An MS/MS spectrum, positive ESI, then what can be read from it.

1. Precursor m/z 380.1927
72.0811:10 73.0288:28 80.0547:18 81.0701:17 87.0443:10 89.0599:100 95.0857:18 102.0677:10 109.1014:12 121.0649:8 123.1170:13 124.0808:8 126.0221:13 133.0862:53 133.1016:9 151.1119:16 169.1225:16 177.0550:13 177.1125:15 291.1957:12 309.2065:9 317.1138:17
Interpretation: Precursor loses C8H13NO5 to 177.1125. Small ions: 169.1225 C10H17O2+, 151.1119 C10H15O+, 133.1016 C10H13+, 133.0862 C6H13O3+, 123.1170 C9H15+, 121.0649 C8H9O+, 109.1014 C8H13+, 95.0857 C7H11+, 89.0599 C4H9O2+, 87.0443 C4H7O2+, 81.0701 C6H9+, 73.0288 C3H5O2+, 72.0811 C4H10N+. Often a marker: 133.0862 (polyethylene glycol unit), 89.0599 (polyethylene glycol unit); isomers are possible. Ranked ion formulas (unconfirmed): C16H30NO9+ (78% of fragment height). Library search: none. RT = 167 s

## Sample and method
Organism or sample type: Mus musculus
Mass spectrometer: Q Exactive
Sample: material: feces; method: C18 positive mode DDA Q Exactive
Study: Maternal Infant Mouse Antibiotics
Tags: antibiotics, milk
